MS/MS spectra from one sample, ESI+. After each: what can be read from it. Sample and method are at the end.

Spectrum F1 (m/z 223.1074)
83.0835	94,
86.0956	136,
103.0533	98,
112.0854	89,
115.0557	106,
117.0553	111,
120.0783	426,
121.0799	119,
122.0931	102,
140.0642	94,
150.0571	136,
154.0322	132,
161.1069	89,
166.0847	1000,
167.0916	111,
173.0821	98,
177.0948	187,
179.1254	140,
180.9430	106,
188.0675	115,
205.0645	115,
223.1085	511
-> Low-mass fragments fit 103.0533 C8H7+, 86.0956 C5H12N+, 83.0835 C6H11+. Ranked ion formulas (unconfirmed): C11H15N2O3+ 0.34. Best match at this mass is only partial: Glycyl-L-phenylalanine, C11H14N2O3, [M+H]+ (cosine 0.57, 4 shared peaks). Retention time: 0.9 min.

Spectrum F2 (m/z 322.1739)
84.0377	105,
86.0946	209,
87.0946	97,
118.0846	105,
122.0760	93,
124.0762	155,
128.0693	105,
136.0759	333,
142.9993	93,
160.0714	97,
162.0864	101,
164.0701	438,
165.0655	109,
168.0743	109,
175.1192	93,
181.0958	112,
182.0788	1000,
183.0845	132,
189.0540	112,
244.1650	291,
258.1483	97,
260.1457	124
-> Low-mass fragments fit 124.0762 C7H10NO+, 118.0846 C5H12NO2+, 86.0946 C5H12N+. Possible markers: 86.0946 (leucine or isoleucine immonium). Retention time: 1.0 min.

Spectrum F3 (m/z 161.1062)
116.0451	37,
117.0523	166,
117.0710	61,
139.0844	64,
144.0803	1000 [C10H10N+ (NH3 lost)],
145.0061	86,
145.0823	118
-> Ion C10H13N2+, likely [M+H]+ of C10H12N2; structure open. Likely class: Indoles and derivatives. A better scan would help confirm this. Retention time: 1.2 min.
Possible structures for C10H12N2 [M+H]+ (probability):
  Tryptamine, NCCc1c[nH]c2ccccc12: 18%
  not listed: 82%

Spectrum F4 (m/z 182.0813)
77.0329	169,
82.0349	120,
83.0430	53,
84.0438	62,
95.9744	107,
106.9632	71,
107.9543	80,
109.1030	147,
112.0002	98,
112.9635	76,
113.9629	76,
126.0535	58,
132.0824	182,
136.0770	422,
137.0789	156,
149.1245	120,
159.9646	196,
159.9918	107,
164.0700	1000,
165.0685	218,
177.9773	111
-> Ion C9H12NO3+, likely [M+H]+ of C9H11NO3; structure open. Some main peaks are unassigned, so the spectrum may be mixed. Retention time: 1.1 min.

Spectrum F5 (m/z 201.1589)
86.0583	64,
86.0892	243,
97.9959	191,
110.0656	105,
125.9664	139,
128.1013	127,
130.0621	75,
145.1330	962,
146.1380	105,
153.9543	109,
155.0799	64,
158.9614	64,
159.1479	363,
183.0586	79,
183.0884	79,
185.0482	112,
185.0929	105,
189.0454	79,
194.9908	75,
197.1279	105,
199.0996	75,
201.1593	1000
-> Ion formula C10H21N2O2+; adduct and structure open. A better scan would help confirm this. Retention time: 1.4 min.

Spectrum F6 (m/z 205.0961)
117.0547	28,
118.0639	72 [C8H8N+ (piece *c1c[nH]c2ccccc12)],
132.0806	49 [C9H10N+ (piece *Cc1c[nH]c2ccccc12)],
142.0653	27,
143.0724	20,
144.0787	102 [C10H10N+ (CH3NO2 lost)],
146.0592	179 [C9H8NO+ (C2H5NO lost)],
147.0633	28,
159.0931	31,
170.0565	21,
188.0694	1000 [C11H10NO2+ (NH3 lost)],
189.0708	124,
205.0965	105 [C11H13N2O2+ precursor]
-> Likely Tryptophan, NC(Cc1c[nH]c2ccccc12)C(=O)O (C11H12N2O2, [M+H]+). Likely class: Indoles and derivatives. Retention time: 0.9 min.
Possible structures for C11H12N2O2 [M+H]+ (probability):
  Tryptophan, NC(Cc1c[nH]c2ccccc12)C(=O)O: 84%
  not listed: 16%

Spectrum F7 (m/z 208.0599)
116.0481	47 [C8H6N+ (C2H4O4 lost)],
134.0610	23,
144.0433	40 [C9H6NO+ (CH2O2 + H2O lost)],
162.0541	1000 [C9H8NO2+ (CH2O2 lost)],
163.0536	89,
164.0651	28,
190.0471	162 [C10H8NO3+ (H2O lost)],
191.0536	35,
208.0606	141 [C10H10NO4+ precursor]
-> Ion C10H10NO4+, likely [M+H]+ of C10H9NO4; structure open. A better scan would help confirm this. Retention time: 1.6 min.

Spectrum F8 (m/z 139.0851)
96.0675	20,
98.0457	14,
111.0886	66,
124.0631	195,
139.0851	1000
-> Ion C7H11N2O+, likely [M+H]+ of C7H10N2O; structure open. A better scan would help confirm this. Retention time: 1.4 min.
Possible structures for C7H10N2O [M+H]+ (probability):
  2-ethyl-3-methoxypyrazine, CCc1nccnc1OC: 32%
  2-Methoxy-3,5-dimethylpyrazine, COc1ncc(C)nc1C: 12%
  2,4-Diaminoanisole, COc1ccc(N)cc1N: 7%
  not listed: 49%

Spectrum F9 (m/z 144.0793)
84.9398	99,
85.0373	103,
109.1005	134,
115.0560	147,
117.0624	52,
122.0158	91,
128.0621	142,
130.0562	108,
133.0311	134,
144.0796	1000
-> Ion formula probably C10H10N+. A better scan would help confirm this. Retention time: 1.2 min.

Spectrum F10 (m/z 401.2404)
84.0424	166,
86.0943	123,
122.0979	97,
134.0533	112,
135.0666	76,
147.0743	119 [C5H11N2O3+],
164.0659	87 [C4H10N3O4+],
179.1025	79 [C6H15N2O4+],
183.9718	79,
187.1063	1000 [C8H15N2O3+],
187.1359	202,
204.0706	170,
215.1353	231,
218.0853	112,
219.0785	76 [C16H11O+],
231.1021	72,
234.1281	72,
241.1396	105,
254.9839	94,
259.0497	97,
264.0604	69,
356.1227	90
-> Ion formula probably C18H33N4O6+. A better scan would help confirm this. Retention time: 1.6 min.

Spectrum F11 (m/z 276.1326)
84.9650	87,
99.0550	99 [C4H7N2O+],
103.0545	83 [C8H7+],
114.0719	99,
115.0502	119 [C4H7N2O2+],
118.0637	166 [C8H8N+],
121.0893	107,
132.0850	79,
137.0394	115,
144.0802	83 [C10H10N+],
146.0594	206 [C9H8NO+],
150.0900	123 [C9H12NO+],
170.0651	87,
188.0692	1000 [C11H10NO2+ (C3H8N2O lost)],
189.0720	312,
198.0887	91 [C13H12NO+ (CH6N2O2 lost)],
203.0868	91,
203.9342	134,
205.0945	245 [C11H13N2O2+ (C3H5NO lost)],
206.0172	99,
210.0991	119,
223.7780	142
-> Ion C14H18N3O3+, likely [M+H]+ of C14H17N3O3; structure open. A better scan would help confirm this. Retention time: 1.6 min.
Possible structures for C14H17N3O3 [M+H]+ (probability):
  Alanyl-tryptophan, CC(N)C(=O)NC(Cc1c[nH]c2ccccc12)C(=O)O: 32%
  2-(3-aminopropanoylamino)-3-(1H-indol-3-yl)propanoic acid, NCCC(=O)NC(Cc1c[nH]c2ccccc12)C(=O)O (in silico): 3%
  not listed: 65%

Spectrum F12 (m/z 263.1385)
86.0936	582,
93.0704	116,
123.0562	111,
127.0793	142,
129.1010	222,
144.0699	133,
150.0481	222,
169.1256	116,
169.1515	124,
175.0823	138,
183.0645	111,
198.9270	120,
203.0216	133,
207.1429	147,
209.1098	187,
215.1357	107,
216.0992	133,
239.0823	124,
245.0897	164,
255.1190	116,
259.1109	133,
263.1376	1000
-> Mass differences fit CH4S to 215.1357. Low-mass fragments fit 93.0704 C7H9+. Retention time: 1.2 min.

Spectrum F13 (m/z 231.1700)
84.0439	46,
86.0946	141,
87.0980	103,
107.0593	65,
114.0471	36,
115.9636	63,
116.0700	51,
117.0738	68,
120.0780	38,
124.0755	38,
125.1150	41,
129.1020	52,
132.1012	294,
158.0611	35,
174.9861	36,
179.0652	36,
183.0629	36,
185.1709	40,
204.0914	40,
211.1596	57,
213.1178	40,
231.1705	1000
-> Ion formula probably C11H23N2O3+. Retention time: 1.1 min.

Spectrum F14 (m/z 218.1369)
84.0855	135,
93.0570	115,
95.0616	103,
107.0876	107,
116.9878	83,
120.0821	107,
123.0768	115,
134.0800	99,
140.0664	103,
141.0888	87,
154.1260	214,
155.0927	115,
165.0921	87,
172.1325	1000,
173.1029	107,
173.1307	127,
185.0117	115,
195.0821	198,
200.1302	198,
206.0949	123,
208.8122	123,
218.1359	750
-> Ion formula probably C10H20NO4+. Retention time: 1.1 min.

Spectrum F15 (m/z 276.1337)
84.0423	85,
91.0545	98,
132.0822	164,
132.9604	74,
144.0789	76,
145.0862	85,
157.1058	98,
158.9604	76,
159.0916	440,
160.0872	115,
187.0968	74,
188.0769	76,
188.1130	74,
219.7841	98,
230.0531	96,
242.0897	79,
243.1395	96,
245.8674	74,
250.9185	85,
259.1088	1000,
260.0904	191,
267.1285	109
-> Ion formula probably C14H18N3O3+. Retention time: 1.1 min.

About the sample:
Organism: Homo sapiens
Instrument: maXis
Extract: methanol-water (1:1)
Method: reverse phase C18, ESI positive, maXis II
Material: feces
Clinical group: healthy
Study: twin study
